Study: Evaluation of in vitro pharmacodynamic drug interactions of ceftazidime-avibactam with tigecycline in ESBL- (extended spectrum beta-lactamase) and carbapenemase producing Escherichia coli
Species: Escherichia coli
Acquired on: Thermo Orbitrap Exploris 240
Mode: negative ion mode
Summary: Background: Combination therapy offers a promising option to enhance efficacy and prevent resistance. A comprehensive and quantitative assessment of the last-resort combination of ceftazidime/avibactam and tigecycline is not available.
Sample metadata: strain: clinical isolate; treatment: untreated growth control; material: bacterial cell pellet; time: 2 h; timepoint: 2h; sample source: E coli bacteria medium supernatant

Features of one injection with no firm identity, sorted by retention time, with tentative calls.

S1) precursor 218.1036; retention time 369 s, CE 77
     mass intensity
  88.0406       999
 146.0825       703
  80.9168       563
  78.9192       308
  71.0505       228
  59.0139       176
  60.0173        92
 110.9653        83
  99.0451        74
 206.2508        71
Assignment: [M-H]- of C9H17NO5, probably pantothenic acid, CC(C)(CO)C(O)C(=O)NCCC(=O)O. Likely class: Organooxygen compounds. Estimated probability 0.75.
Candidates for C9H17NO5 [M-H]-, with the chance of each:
0.75 pantothenic acid, CC(C)(CO)C(O)C(=O)NCCC(=O)O
0.06 CC(C)(CO)C(O)C(=O)OCCC(N)=O
0.19 not listed

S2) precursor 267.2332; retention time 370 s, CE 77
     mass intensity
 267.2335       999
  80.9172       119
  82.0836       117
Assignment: Best ion formula, uncertain: C17H31O2-. This scan alone may not settle the call.

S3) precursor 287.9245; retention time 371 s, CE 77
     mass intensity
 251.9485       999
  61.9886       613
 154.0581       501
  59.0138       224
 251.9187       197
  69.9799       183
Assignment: Mass differences fit HCl to 251.9485.

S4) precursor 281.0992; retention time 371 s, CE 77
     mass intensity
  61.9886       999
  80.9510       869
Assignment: Best ion formula, uncertain: C9H17N2O8-. This scan alone may not settle the call. Estimated probability 0.81. The spectrum may be mixed.

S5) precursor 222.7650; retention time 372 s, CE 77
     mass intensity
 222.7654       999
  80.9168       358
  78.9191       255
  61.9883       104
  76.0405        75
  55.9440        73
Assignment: Reads as inorganic or metal-containing ion. This scan alone may not settle the call. Estimated probability 0.78.

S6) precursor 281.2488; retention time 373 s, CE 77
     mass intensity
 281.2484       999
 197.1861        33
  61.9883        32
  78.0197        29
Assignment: Composition C18H33O2-; not identified further.

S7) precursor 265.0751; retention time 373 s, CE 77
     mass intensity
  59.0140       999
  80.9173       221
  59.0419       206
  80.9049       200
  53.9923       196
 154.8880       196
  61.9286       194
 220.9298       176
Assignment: Best ion formula, uncertain: C10H17O6S-. This scan alone may not settle the call. Much of the strong signal is not assigned to this ion.

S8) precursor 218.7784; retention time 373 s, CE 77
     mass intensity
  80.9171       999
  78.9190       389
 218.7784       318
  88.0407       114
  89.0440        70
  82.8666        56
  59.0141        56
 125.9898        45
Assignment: Unknown.

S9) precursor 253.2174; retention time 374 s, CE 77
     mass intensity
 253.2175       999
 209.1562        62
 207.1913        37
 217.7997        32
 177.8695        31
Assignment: Likely formula C16H30O2 ([M-H]-, ion C16H29O2-).

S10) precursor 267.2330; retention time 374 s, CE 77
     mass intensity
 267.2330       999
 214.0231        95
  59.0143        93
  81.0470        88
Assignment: Best ion formula, uncertain: C17H31O2-. This scan alone may not settle the call.

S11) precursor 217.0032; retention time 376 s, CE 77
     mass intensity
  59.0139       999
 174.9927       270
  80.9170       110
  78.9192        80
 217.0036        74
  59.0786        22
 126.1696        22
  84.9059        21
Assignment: Mass differences fit C2H2O to 174.9927. Formula candidates: C4H11O6P2- (score 0.32, explains 59%); C5H5N4O4S- (score 0.12, explains 59%).

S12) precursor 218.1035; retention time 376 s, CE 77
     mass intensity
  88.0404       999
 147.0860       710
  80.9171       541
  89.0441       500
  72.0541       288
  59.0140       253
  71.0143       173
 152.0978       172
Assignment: [M-H]- of C9H17NO5; probably pantothenic acid, CC(C)(CO)C(O)C(=O)NCCC(=O)O or a near isomer.

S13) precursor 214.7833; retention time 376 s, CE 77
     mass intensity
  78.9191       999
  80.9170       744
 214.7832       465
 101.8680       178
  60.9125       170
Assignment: Reads as inorganic or metal-containing ion. Estimated probability 0.65.

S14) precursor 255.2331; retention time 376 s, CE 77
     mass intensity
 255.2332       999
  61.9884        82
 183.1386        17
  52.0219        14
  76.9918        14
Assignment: Composition C16H31O2-; not identified further.

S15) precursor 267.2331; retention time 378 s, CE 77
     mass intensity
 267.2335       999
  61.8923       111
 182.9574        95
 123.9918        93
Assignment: Best ion formula, uncertain: C17H31O2-.

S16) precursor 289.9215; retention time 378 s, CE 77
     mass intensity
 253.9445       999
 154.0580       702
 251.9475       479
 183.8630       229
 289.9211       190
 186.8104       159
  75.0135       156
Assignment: Reads as inorganic or metal-containing ion. Estimated probability 0.80.
